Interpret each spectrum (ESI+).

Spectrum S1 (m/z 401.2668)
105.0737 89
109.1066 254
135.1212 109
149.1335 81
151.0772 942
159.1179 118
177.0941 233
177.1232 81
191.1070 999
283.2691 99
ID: Ion C25H37O4+, likely [M+H]+ of C25H36O4; structure open. It comes off at 7.3 min.
Peak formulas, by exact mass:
  149.1335 = C11H17+
  151.0772 = C9H11O2+
  159.1179 = C12H15+
  191.1070 = C12H15O2+
Structure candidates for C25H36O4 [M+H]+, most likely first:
  11'-carboxy-gamma-tocotrienol, CC(=CCCC1(C)CCc2cc(O)c(C)c(C)c2O1)CCC=C(C)CCC(=O)O: 0.38
  CCOC(=O)C(=CCCC(C)=CCc1cc(OC)ccc1OC)CCC=C(C)C: 0.06
  not listed: 0.56

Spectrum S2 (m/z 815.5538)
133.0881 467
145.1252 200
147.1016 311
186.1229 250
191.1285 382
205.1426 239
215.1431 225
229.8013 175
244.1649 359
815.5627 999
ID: Ion formula probably C46H81NaO8P+. Another ion of the same compound would help confirm this. It comes off at 10.0 min.

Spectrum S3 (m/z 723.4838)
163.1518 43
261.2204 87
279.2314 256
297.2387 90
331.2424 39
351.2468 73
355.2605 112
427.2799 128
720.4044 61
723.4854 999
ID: Ion formula probably C35H72NaO13+. Another ion of the same compound would help confirm this. It comes off at 6.9 min.

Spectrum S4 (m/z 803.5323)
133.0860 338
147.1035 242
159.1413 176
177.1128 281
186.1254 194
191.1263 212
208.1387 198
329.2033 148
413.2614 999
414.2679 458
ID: Ion formula probably C48H76NaO8+. A better scan would help confirm this. Much of the strong signal is not assigned to this ion. It comes off at 9.6 min.

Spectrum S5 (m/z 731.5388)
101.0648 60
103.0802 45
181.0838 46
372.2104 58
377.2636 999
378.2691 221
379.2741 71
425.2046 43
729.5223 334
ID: The ion is C42H76NaO8+. A better scan would help confirm this. It comes off at 7.8 min.

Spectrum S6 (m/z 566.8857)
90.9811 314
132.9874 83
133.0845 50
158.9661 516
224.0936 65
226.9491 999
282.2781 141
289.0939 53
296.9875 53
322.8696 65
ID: Likely inorganic or metal-containing ion. It comes off at 10.2 min.

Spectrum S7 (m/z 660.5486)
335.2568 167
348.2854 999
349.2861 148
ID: Ion formula probably C41H74NO5+. It comes off at 7.9 min.
Peak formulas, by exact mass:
  348.2854 = C26H36+•

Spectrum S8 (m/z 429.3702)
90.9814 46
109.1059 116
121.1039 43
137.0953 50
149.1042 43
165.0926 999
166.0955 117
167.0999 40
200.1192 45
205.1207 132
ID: Ion C29H49O2+, likely [M+H]+ of C29H48O2; structure open. Class: Prenol lipids. A better scan would help confirm this. It comes off at 9.3 min.
Peak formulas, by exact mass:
  165.0926 = C10H13O2+
Structure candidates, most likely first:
  Cc1c(C)c2c(c(C)c1O)CCC(C)(C=CCC(C)CCCC(C)CCCC(C)C)O2 as [M+H]+: 0.11
  Cc1c(C)c2c(c(C)c1O)CCC(C)(CCCC(C)CCCC(C)CCCC(C)(C)O)O2 as [M+H-H2O]+: 0.06
  13-hydroxy-alpha-tocopherol, Cc1c(C)c2c(c(C)c1O)CCC(C)(CCCC(C)CCCC(C)CCCC(C)CO)O2 as [M+H-H2O]+: 0.03
  not listed: 0.80

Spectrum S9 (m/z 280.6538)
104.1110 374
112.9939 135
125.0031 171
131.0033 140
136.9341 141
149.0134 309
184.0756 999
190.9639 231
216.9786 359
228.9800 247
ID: Likely inorganic or metal-containing ion. A better scan would help confirm this. It comes off at 6.8 min.

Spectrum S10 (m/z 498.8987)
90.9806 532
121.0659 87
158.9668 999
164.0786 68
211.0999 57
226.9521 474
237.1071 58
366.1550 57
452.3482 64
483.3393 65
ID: Reads as salt cluster ion (C7H3O10F6Na6+). It comes off at 10.7 min.

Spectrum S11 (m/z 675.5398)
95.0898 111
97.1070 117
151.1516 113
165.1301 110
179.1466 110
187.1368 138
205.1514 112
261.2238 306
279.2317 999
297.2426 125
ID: Probably SM 32:1;O2, C37H75N2O6P, as [M+H]+. A better scan would help confirm this. It comes off at 7.5 min.
Peak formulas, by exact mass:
  261.2238 = C18H29O+
  279.2317 = C18H31O2+
  297.2426 = C18H33O3+

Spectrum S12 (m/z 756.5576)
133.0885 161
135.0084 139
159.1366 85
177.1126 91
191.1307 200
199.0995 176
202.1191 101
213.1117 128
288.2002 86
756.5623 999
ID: Tentatively the lipid HexCer 34:0;O4 (C40H79NO10, [M+Na]+). Another ion of the same compound would help confirm this. It comes off at 9.8 min.
Peak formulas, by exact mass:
  191.1307 = C12H17NO+•
  199.0995 = C13H13NO+•
  213.1117 = C9H18NaO4+
  756.5623 = precursor

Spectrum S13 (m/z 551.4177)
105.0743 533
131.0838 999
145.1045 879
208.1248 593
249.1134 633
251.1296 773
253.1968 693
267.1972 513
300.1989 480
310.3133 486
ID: Ion formula probably C40H55O+. A better scan would help confirm this. It comes off at 9.6 min.

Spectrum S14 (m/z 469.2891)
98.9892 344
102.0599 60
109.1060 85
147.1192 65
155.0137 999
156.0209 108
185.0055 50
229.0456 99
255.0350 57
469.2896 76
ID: Ion formula probably C22H46O8P+. It comes off at 7.0 min.

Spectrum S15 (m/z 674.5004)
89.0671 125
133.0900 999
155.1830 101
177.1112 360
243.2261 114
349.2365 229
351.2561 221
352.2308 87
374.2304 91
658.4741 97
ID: Ion formula probably C33H72NO12+. It comes off at 6.9 min.
Peak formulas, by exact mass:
  351.2561 = C21H35O4+
  352.2308 = C23H30NO2+
  658.4741 = C32H68NO12+ (loss of CH4)

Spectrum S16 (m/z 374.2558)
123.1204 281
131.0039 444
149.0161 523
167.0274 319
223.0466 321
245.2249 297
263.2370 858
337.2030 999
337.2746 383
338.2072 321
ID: No annotation. It comes off at 7.8 min.

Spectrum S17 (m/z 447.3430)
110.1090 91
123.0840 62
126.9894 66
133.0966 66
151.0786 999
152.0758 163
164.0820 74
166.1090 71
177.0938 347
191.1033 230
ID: Ion formula probably C28H47O4+. A better scan would help confirm this. Much of the strong signal is not assigned to this ion. It comes off at 8.7 min.

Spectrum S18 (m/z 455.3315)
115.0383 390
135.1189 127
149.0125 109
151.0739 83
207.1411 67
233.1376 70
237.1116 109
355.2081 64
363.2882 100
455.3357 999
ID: The ion is C24H48NaO6+. A better scan would help confirm this. It comes off at 7.4 min.

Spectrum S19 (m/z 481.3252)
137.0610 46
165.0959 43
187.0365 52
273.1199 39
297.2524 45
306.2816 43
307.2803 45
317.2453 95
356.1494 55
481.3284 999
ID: No confident match or formula. It comes off at 7.0 min.

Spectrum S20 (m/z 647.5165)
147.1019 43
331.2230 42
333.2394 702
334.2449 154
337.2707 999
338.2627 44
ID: Ion formula probably C38H72NaO6+. A better scan would help confirm this. It comes off at 8.5 min.

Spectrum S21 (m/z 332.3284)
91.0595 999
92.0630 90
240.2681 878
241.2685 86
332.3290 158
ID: The ion is C23H42N+. A better scan would help confirm this. It comes off at 7.7 min.

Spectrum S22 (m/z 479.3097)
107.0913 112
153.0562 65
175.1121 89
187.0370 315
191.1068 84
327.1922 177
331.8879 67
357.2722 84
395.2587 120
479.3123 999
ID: Small ions: 153.0562 C8H9O3+. It comes off at 7.8 min.

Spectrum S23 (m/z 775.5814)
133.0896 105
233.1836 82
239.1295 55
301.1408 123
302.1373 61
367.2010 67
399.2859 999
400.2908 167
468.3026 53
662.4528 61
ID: The ion is C48H80NaO6+. A better scan would help confirm this. It comes off at 7.2 min.

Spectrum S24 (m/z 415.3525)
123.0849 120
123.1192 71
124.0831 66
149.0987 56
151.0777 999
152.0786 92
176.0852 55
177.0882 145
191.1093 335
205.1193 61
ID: Ion formula probably C28H47O2+. A better scan would help confirm this. Much of the strong signal is not assigned to this ion. It comes off at 9.0 min.

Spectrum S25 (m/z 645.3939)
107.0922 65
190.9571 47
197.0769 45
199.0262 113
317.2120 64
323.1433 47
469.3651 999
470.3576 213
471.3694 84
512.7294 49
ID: Ion C35H58NaO9+, likely [M+Na]+ of C35H58O9; structure open. A better scan would help confirm this. It comes off at 7.5 min.
Peak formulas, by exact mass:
  199.0262 = C8H7O6+
  469.3651 = C29H50NaO3+

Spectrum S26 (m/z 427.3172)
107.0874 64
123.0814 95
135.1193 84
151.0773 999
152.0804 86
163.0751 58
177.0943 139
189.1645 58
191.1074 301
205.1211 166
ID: Ion formula probably C28H43O3+. A better scan would help confirm this. It comes off at 7.3 min.
Peak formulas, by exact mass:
  123.0814 = C8H11O+
  151.0773 = C9H11O2+
  189.1645 = C14H21+
  191.1074 = C12H15O2+
Structure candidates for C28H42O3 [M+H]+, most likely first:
  13'-Hydroxy-gamma-tocotrienol, CC(=CCCC(C)=CCCC(C)=CCCC1(C)CCc2cc(O)c(C)c(C)c2O1)CO: 0.12
  Flabellinol, COc1c(C)cc(O)c2c1CC1C2(C)CCC2C1(C)CCC1C(C)(C)C(O)CCC12C: 0.03
  not listed: 0.85

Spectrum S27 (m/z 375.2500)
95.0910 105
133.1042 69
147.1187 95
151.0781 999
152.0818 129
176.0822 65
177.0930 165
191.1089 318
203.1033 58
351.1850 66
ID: Ion formula probably C23H35O4+. A better scan would help confirm this. Much of the strong signal is not assigned to this ion. It comes off at 7.0 min.

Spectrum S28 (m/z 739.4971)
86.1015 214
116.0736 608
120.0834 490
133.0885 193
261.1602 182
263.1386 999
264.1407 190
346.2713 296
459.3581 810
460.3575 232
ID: Ion C42H67N4O7+, likely [M+H]+ of C42H66N4O7; structure open. Class: Carboxylic acids and derivatives. A better scan would help confirm this. It comes off at 8.0 min.
Peak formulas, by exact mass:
  261.1602 = C15H21N2O2+
  346.2713 = C17H36N3O4+

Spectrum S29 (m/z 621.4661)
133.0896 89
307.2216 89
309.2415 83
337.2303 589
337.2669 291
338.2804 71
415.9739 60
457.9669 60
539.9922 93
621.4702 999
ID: Ion formula probably C35H66NaO7+. A better scan would help confirm this. It comes off at 8.5 min.

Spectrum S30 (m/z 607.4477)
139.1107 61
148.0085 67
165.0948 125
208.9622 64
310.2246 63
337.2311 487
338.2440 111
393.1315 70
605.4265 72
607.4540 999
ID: Ion formula probably C34H64NaO7+. A better scan would help confirm this. It comes off at 7.6 min.

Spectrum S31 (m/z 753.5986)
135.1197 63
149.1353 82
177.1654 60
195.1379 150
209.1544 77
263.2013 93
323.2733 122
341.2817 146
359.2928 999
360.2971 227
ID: The ion is C48H81O6+. A better scan would help confirm this. It comes off at 7.2 min.

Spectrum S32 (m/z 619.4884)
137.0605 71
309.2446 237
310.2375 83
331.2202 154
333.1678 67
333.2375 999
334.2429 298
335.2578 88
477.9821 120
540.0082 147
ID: Ion formula probably C36H68NaO6+. A better scan would help confirm this. It comes off at 7.8 min.

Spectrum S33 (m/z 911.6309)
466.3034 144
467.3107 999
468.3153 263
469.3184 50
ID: Ion formula probably C56H88NaO8+. Another ion of the same compound would help confirm this. It comes off at 7.4 min.

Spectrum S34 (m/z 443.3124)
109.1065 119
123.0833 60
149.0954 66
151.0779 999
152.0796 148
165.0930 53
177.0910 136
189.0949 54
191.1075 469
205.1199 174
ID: Ion formula probably C28H43O4+. A better scan would help confirm this. Much of the strong signal is not assigned to this ion. It comes off at 8.1 min.

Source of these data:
Organism or sample type: Mus musculus
Mass spectrometer: maXis 4G
Material: feces
Treatment: vehicle
Time: time point 3
Extract: methanol-water (7:3)
Dataset: Bile acids gavage experiment
